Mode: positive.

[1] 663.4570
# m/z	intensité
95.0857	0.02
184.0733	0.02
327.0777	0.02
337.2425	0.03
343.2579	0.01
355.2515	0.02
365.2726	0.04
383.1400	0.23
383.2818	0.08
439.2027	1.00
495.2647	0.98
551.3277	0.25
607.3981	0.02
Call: [M+H]+ of C42H63O4P; probably Tris(2,4-di-tert-butylphenyl)phosphate, CC(C)(C)c1ccc(OP(=O)(Oc2ccc(C(C)(C)C)cc2C(C)(C)C)Oc2ccc(C(C)(C)C)cc2C(C)(C)C)c(C(C)(C)C)c1 or a near isomer. Likely class: Organic phosphoric acids and derivatives. It comes off at 35.7 min.
Peaks:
- 383.1400 C22H24O4P+
- 439.2027 C26H32O4P+
- 495.2647 C30H40O4P+ (C12H24 lost)
- 551.3277 C34H48O4P+ (C8H16 lost)
Possible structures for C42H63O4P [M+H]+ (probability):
- Tris(2,4-di-tert-butylphenyl)phosphate, CC(C)(C)c1ccc(OP(=O)(Oc2ccc(C(C)(C)C)cc2C(C)(C)C)Oc2ccc(C(C)(C)C)cc2C(C)(C)C)c(C(C)(C)C)c1 0.43
- tris(3,5-ditert-butylphenyl) phosphate, CC(C)(C)c1cc(OP(=O)(Oc2cc(C(C)(C)C)cc(C(C)(C)C)c2)Oc2cc(C(C)(C)C)cc(C(C)(C)C)c2)cc(C(C)(C)C)c1 0.03
- other 0.54

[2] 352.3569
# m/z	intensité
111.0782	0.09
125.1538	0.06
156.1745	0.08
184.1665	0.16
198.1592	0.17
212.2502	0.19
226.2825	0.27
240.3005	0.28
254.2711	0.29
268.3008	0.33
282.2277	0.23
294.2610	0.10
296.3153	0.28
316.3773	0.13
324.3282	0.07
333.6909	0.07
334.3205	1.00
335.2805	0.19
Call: Best ion formula, uncertain: C23H46NO+. It comes off at 35.9 min.

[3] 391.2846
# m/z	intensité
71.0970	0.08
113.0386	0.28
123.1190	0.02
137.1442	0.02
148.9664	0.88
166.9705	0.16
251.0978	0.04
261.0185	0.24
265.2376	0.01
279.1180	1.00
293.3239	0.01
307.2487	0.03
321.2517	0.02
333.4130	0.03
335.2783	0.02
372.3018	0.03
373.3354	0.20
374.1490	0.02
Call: The ion is C24H39O4+. This scan alone may not settle the call. Much of the strong signal is not assigned to this ion. It comes off at 36.5 min.

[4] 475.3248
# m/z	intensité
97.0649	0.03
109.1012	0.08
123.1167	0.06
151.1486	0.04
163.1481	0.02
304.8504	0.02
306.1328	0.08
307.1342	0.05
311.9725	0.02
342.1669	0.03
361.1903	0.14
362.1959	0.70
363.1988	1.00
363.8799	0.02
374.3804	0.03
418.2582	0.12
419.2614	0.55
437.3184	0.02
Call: Mass differences fit C4H8 to 419.2614. By mass alone: 123.1167 C9H15+, 109.1012 C8H13+. It comes off at 36.8 min.

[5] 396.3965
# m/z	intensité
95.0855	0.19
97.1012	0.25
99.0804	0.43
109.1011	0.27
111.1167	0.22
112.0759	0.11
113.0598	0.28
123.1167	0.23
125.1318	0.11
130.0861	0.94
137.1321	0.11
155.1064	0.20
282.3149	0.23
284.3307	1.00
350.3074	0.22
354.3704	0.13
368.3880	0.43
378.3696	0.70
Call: By mass alone: 137.1321 C10H17+, 125.1318 C9H17+, 123.1167 C9H15+, 111.1167 C8H15+, 109.1011 C8H13+, 97.1012 C7H13+, 95.0855 C7H11+. It comes off at 37.7 min.

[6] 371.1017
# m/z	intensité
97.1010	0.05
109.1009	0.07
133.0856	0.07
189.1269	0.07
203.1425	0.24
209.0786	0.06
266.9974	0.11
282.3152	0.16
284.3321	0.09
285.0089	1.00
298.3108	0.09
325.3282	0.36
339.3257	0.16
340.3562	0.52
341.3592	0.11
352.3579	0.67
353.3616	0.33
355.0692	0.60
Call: Likely siloxane background ion. It comes off at 38.2 min.

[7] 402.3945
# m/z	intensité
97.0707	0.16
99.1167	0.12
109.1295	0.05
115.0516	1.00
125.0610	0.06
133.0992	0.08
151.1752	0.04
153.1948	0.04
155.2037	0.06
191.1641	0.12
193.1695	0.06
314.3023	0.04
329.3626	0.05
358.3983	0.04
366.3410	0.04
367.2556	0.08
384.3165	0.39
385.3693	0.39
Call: Best ion formula, uncertain: C24H52NO3+. It comes off at 38.2 min.

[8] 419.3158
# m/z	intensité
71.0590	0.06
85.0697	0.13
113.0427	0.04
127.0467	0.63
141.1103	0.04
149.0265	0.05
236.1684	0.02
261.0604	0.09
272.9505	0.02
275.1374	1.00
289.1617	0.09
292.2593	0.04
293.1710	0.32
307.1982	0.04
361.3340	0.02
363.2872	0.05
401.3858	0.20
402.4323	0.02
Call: The ion is C26H43O4+. This scan alone may not settle the call. Much of the strong signal is not assigned to this ion. It comes off at 38.3 min.

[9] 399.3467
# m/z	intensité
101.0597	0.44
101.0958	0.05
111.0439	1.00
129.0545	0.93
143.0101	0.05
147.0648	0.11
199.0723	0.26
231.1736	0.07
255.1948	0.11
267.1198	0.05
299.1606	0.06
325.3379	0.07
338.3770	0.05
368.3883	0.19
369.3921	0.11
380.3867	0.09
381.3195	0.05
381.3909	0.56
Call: Ion C24H47O4+, likely [M+H]+ of C24H46O4; structure open. Likely class: Fatty Acyls. It comes off at 38.5 min.
Peaks:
- 101.0597 C5H9O2+
- 101.0958 C6H13O+
- 111.0439 C6H7O2+
- 129.0545 C6H9O3+
- 147.0648 C6H11O4+
- 255.1948 C15H27O3+ (C9H20O lost)
Possible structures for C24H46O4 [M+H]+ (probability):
- 6-octadecoxy-6-oxohexanoic acid, CCCCCCCCCCCCCCCCCCOC(=O)CCCCC(=O)O 0.12
- bis(7-methyloctyl) hexanedioate, CC(C)CCCCCCOC(=O)CCCCC(=O)OCCCCCCC(C)C 0.10
- dinonyl hexanedioate, CCCCCCCCCOC(=O)CCCCC(=O)OCCCCCCCCC 0.06
- 1-O-pentyl 6-O-tridecyl hexanedioate, CCCCCCCCCCCCCOC(=O)CCCCC(=O)OCCCCC 0.04
- other 0.68

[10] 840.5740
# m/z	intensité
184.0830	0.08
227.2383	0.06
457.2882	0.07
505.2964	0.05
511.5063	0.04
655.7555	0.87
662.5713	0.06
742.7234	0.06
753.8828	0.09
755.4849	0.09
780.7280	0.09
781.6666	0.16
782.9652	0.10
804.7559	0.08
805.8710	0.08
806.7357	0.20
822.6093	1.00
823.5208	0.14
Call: Best ion formula, uncertain: C46H83NO10P+. Much of the strong signal is not assigned to this ion. It comes off at 38.6 min.

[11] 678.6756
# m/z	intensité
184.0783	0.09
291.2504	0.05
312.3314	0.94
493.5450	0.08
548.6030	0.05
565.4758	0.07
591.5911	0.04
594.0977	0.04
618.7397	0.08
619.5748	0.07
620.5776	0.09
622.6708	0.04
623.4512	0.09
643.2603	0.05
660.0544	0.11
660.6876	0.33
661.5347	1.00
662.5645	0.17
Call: Best ion formula, uncertain: C44H88NO3+. Much of the strong signal is not assigned to this ion. It comes off at 39.0 min.

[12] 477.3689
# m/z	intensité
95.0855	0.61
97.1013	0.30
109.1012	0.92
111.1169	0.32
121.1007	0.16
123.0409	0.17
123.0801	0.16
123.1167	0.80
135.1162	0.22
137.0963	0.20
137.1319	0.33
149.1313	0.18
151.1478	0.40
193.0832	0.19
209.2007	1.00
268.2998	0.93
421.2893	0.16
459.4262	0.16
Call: Ranked ion formulas (unconfirmed): C28H49N2O4+ 0.69. If right, neutral C28H48N2O4, [M+H]+. If C28H49N2O4+: assigned ions: 268.2998 C18H38N+, 209.2007 C13H25N2+, 151.1478 C11H19+, 137.1319 C10H17+, 137.0963 C9H13O+, 135.1162 C10H15+, 123.1167 C9H15+, 123.0801 C8H11O+, 123.0409 C2H7N2O4+, 121.1007 C9H13+, 111.1169 C8H15+, 109.1012 C8H13+, 97.1013 C7H13+, 95.0855 C7H11+. It comes off at 39.3 min.

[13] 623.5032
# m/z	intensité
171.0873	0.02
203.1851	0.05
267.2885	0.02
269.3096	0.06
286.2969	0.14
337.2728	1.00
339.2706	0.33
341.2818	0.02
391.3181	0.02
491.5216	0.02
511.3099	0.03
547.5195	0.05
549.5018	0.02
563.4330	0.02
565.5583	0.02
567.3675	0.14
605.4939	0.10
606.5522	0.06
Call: Best ion formula, uncertain: C41H67O4+. It comes off at 40.9 min.
Peaks:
- 337.2728 C21H37O3+
- 605.4939 C41H65O3+ (H2O lost)

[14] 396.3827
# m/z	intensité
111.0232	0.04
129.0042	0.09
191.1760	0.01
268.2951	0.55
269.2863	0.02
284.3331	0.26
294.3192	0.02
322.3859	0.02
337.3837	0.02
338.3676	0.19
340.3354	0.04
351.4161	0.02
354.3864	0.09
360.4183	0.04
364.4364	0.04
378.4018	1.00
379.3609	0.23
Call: Best ion formula, uncertain: C25H50NO2+. Much of the strong signal is not assigned to this ion. It comes off at 41.9 min.

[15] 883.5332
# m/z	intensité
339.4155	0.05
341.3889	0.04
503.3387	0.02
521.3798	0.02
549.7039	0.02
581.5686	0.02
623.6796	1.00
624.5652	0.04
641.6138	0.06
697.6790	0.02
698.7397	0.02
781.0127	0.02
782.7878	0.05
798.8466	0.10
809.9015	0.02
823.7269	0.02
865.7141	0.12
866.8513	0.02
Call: The ion is C47H80O13P+. This scan alone may not settle the call. Much of the strong signal is not assigned to this ion. It comes off at 41.9 min.

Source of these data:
Sample origin: Homo sapiens
Mass spectrometer: LTQ Orbitrap Velos
Run details: material: primary lung fibroblasts; method: lipidomics LC-MS/MS, HSST3 column, positive mode; time: 36 h; treatment: icMERS-CoV infection
Dataset: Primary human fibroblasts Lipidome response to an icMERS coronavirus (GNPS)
